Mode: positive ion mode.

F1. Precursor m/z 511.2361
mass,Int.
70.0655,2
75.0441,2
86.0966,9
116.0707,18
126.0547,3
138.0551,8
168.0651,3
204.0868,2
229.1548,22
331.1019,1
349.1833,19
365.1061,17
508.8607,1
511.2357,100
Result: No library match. No formula scored well. Mass differences fit C6H10O5 to 349.1833. Small ions: 138.0551 C7H8NO2+, 116.0707 C5H10NO2+, 86.0966 C5H12N+, 75.0441 C3H7O2+, 70.0655 C4H8N+. Elutes at 1.2 min.

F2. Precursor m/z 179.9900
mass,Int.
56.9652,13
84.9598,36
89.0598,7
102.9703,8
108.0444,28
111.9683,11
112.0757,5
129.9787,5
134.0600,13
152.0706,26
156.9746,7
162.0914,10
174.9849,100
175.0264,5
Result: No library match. No formula scored well. Elutes at 1.1 min.

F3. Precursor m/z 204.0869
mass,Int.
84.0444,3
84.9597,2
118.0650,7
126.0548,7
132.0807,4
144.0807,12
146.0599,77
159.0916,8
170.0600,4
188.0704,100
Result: Ion formula probably C8H14NO5+. This scan alone may not settle the call. Much of the strong signal is not assigned to this ion. Elutes at 1.1 min.

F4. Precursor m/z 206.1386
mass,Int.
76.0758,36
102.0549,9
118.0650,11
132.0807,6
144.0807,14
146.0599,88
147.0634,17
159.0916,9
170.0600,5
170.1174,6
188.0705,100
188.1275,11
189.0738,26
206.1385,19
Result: Ion formula C9H20NO4+; adduct and structure open. Much of the strong signal is not assigned to this ion. Elutes at 1.1 min.

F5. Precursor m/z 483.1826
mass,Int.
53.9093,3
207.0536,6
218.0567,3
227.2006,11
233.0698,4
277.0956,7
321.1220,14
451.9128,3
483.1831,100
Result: Ion formula probably C18H36KO12+. Another ion of the same compound would help confirm this. Elutes at 1.1 min.

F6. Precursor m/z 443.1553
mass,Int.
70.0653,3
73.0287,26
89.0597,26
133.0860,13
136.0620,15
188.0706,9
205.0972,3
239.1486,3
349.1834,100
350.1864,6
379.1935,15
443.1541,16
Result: Ion formula probably C19H24N4NaO7+. Another ion of the same compound would help confirm this. Much of the strong signal is not assigned to this ion. Elutes at 1.0 min.

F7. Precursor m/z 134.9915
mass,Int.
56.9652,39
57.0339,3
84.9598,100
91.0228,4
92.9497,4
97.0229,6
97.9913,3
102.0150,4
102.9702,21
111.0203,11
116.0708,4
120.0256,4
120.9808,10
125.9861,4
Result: Reads as inorganic or metal-containing ion. This scan alone may not settle the call. Elutes at 1.1 min.

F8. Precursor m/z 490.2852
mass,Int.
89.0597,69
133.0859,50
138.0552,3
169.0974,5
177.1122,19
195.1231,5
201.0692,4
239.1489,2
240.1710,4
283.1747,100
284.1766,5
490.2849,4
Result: Ion formula probably C20H44NO12+. This spectrum alone may not be enough to confirm it. Elutes at 1.0 min.
Peaks: m/z 89.0597 C4H9O2+ | m/z 177.1122 C8H17O4+ | m/z 195.1231 C8H19O5+ | m/z 283.1747 C12H27O7+ | m/z 490.2849 C20H44NO12+ (precursor)

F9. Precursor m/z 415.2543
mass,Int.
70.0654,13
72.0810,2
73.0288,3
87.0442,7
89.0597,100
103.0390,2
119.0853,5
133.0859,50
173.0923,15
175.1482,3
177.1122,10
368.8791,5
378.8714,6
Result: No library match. Candidate ion formulas, none certain: C19H35N4O6+, score 0.20. Small ions: 173.0923 C7H13N2O3+, 89.0597 C4H9O2+, 87.0442 C4H7O2+, 70.0654 C4H8N+. Elutes at 1.1 min.

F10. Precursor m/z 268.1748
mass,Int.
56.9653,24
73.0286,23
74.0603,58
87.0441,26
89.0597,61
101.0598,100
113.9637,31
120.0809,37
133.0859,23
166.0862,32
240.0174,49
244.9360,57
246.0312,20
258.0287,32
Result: Ion formula probably C11H26NO6+. This spectrum alone may not be enough to confirm it. Elutes at 1.1 min.
Peaks: m/z 73.0286 C3H5O2+ (C8H21NO4 lost) | m/z 87.0441 C4H7O2+ (C7H19NO4 lost) | m/z 89.0597 C4H9O2+ (C7H17NO4 lost) | m/z 101.0598 C5H9O2+ (C6H17NO4 lost) | m/z 166.0862 C9H12NO2+ (C2H14O4 lost)

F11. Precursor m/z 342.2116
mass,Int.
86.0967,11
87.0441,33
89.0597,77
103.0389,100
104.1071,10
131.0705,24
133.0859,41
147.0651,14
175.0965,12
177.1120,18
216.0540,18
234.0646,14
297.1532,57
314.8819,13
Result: [M+NH4]+ of C14H28O8; a weak lead is CCOC(=O)COCCOCCOCCOCCOCCO or something close to it. Elutes at 0.9 min.
Structure candidates for C14H28O8 [M+NH4]+, most likely first: CCOC(=O)COCCOCCOCCOCCOCCO 0.42 | something else 0.58
Peaks: m/z 87.0441 C4H7O2+ | m/z 89.0597 C4H9O2+ | m/z 103.0389 C4H7O3+ | m/z 131.0705 C6H11O3+ | m/z 147.0651 C6H11O4+ (C8H21NO4 lost) | m/z 175.0965 C8H15O4+ (C6H17NO4 lost) | m/z 177.1120 C8H17O4+ (C6H15NO4 lost) | m/z 297.1532 C12H25O8+ (C2H7N lost)

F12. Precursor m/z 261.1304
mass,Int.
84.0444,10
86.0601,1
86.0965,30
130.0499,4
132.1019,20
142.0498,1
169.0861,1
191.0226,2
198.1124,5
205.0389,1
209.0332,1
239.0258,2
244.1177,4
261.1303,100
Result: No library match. No formula scored well. Small ions: 132.1019 C6H14NO2+, 86.0965 C5H12N+, 84.0444 C4H6NO+. Elutes at 1.0 min.

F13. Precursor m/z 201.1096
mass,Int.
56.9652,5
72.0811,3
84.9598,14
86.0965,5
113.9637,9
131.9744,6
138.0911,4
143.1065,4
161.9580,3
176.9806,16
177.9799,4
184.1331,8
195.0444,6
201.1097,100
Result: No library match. No formula scored well. Small ions: 72.0811 C4H10N+. Elutes at 1.0 min.

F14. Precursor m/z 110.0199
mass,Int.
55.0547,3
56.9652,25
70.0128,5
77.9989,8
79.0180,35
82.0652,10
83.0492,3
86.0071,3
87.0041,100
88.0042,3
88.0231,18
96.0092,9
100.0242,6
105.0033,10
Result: Reads as magnesium adduct ion (MgC2H4N3O+). This scan alone may not settle the call. Elutes at 1.1 min.

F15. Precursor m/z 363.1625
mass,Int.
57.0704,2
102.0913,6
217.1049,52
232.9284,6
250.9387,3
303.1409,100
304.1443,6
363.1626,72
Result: Likely formula C14H28O9 ([M+Na]+, ion C14H28NaO9+). Elutes at 1.1 min.
Structure candidates for C14H28O9 [M+Na]+, most likely first: CC1OC(OCCOCCOCCOCCO)C(O)C(O)C1O (in silico) 0.14 | something else 0.86
Peaks: m/z 217.1049 C8H18NaO5+ (C6H10O4 lost) | m/z 303.1409 C12H24NaO7+ (C2H4O2 lost) | m/z 363.1626 C14H28NaO9+ (precursor)

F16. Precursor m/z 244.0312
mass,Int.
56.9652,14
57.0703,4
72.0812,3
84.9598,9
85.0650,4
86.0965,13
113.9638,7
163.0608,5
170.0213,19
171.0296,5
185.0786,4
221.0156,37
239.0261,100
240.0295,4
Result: Reads as calcium adduct ion (CaC8H14NO3S+). Elutes at 1.0 min.

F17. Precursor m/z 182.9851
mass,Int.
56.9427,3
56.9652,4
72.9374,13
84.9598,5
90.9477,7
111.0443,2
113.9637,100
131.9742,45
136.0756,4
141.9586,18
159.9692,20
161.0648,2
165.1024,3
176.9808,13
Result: Reads as inorganic or metal-containing ion. Elutes at 1.0 min.

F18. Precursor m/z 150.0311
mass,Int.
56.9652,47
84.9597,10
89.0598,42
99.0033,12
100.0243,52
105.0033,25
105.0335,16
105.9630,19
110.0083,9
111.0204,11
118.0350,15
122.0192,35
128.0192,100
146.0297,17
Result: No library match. No formula scored well. Small ions: 89.0598 C4H9O2+. Elutes at 1.1 min.

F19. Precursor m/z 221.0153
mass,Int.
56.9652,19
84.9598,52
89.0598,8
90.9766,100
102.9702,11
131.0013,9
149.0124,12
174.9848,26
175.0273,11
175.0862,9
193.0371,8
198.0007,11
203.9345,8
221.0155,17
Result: Reads as calcium adduct ion (CaC6H13O4S+). Elutes at 1.1 min.

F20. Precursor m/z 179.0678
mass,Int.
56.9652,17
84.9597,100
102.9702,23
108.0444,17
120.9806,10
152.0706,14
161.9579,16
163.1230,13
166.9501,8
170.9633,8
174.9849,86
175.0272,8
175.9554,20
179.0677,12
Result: Ion formula probably C8H12NaO3+. Another ion of the same compound would help confirm this. Much of the strong signal is not assigned to this ion. Elutes at 0.9 min.

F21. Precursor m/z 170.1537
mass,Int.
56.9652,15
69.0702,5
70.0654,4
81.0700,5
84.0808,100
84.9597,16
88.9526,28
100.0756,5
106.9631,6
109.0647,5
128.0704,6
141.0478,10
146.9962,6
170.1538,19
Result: Likely formula C10H19NO ([M+H]+, ion C10H20NO+). Elutes at 1.0 min.
Peaks: m/z 69.0702 C5H9+ (C5H11NO lost) | m/z 70.0654 C4H8N+ (C6H12O lost) | m/z 81.0700 C6H9+ (C4H11NO lost) | m/z 84.0808 C5H10N+ (C5H10O lost) | m/z 100.0756 C5H10NO+ (C5H10 lost) | m/z 170.1538 C10H20NO+ (precursor)

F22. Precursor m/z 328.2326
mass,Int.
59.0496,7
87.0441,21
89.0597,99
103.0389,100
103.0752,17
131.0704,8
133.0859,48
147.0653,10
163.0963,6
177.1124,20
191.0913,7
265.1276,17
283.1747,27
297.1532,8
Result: Likely formula C14H30O7 ([M+NH4]+, ion C14H34NO7+). Class: Organooxygen compounds. Elutes at 1.0 min.
Peaks: m/z 59.0496 C3H7O+ | m/z 87.0441 C4H7O2+ | m/z 89.0597 C4H9O2+ | m/z 103.0389 C4H7O3+ | m/z 103.0752 C5H11O2+ | m/z 131.0704 C6H11O3+ (C8H23NO4 lost) | m/z 147.0653 C6H11O4+ (C8H23NO3 lost) | m/z 163.0963 C7H15O4+ (C7H19NO3 lost) | m/z 177.1124 C8H17O4+ (C6H17NO3 lost) | m/z 283.1747 C12H27O7+ (C2H7N lost)

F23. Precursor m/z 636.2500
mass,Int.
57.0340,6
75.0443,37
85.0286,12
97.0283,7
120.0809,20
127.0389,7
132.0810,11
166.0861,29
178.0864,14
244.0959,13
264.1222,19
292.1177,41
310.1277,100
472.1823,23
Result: Likely formula C27H41NO16 ([M+H]+, ion C27H42NO16+). Elutes at 1.0 min.
Peaks: m/z 57.0340 C3H5O+ | m/z 75.0443 C3H7O2+ | m/z 85.0286 C4H5O2+ | m/z 97.0283 C5H5O2+ | m/z 120.0809 C8H10N+ | m/z 127.0389 C6H7O3+ | m/z 132.0810 C9H10N+ | m/z 166.0861 C9H12NO2+ | m/z 178.0864 C10H12NO2+ | m/z 244.0959 C14H14NO3+ | m/z 264.1222 C14H18NO4+ | m/z 292.1177 C15H18NO5+ | m/z 310.1277 C15H20NO6+ | m/z 472.1823 C21H30NO11+ (C6H12O5 lost)

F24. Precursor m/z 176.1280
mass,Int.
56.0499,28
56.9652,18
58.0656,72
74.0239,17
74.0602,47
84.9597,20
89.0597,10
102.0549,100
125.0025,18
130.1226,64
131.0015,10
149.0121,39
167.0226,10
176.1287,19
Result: [M+H]+ of C8H17NO3; best candidate, uncertain: 2-amino-4-butoxybutanoic acid, CCCCOCCC(N)C(=O)O. Elutes at 0.9 min.
Structure candidates for C8H17NO3 [M+H]+, most likely first: 2-amino-4-butoxybutanoic acid, CCCCOCCC(N)C(=O)O 0.52 | something else 0.48
Peaks: m/z 56.0499 C3H6N+ (C5H12O3 lost) | m/z 58.0656 C3H8N+ (C5H10O3 lost) | m/z 74.0239 C2H4NO2+ (C6H14O lost) | m/z 74.0602 C3H8NO+ (C5H10O2 lost) | m/z 89.0597 C4H9O2+ (C4H9NO lost) | m/z 102.0549 C4H8NO2+ (C4H10O lost) | m/z 130.1226 C7H16NO+ (CH2O2 lost) | m/z 176.1287 C8H18NO3+ (precursor)

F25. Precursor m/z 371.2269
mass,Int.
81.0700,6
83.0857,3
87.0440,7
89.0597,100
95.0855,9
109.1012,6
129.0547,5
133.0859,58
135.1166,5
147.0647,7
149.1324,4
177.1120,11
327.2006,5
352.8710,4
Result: [M+H]+ of C16H34O9, probably Octaethylene glycol, OCCOCCOCCOCCOCCOCCOCCOCCO. Elutes at 1.0 min.
Structure candidates for C16H34O9 [M+H]+, most likely first: Octaethylene glycol, OCCOCCOCCOCCOCCOCCOCCOCCO 0.87 | something else 0.13
Peaks: m/z 81.0700 C6H9+ | m/z 87.0440 C4H7O2+ | m/z 89.0597 C4H9O2+ (*CCOCCO) | m/z 95.0855 C7H11+ | m/z 109.1012 C8H13+ | m/z 129.0547 C6H9O3+ | m/z 135.1166 C10H15+ | m/z 147.0647 C6H11O4+ | m/z 177.1120 C8H17O4+ (*CCOCCOCCOCCO) | m/z 327.2006 C14H31O8+ (C2H4O lost)

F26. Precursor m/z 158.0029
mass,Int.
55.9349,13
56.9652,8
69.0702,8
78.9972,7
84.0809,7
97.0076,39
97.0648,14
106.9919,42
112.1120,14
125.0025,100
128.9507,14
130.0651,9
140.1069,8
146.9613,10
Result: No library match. No formula scored well. Elutes at 1.0 min.

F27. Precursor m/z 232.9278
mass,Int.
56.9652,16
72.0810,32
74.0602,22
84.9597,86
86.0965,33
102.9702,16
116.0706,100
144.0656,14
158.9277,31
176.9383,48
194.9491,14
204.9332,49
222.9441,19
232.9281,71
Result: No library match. No formula scored well. Mass differences fit CO to 204.9332, C2H2O3 to 158.9277. Elutes at 1.0 min.

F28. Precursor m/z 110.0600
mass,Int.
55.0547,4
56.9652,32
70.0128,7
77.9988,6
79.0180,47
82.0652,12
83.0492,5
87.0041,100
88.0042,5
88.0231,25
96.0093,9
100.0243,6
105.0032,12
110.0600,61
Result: Ion formula probably C6H8NO+. This scan alone may not settle the call. Much of the strong signal is not assigned to this ion. Elutes at 1.0 min.

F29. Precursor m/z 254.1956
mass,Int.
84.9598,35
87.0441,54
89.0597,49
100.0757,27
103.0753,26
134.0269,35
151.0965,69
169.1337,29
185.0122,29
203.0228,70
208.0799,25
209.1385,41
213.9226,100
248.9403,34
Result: Ion formula probably C11H28NO5+. This scan alone may not settle the call. Much of the strong signal is not assigned to this ion. Elutes at 1.0 min.

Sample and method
Organism: Homo sapiens
MS platform: Q Exactive
Study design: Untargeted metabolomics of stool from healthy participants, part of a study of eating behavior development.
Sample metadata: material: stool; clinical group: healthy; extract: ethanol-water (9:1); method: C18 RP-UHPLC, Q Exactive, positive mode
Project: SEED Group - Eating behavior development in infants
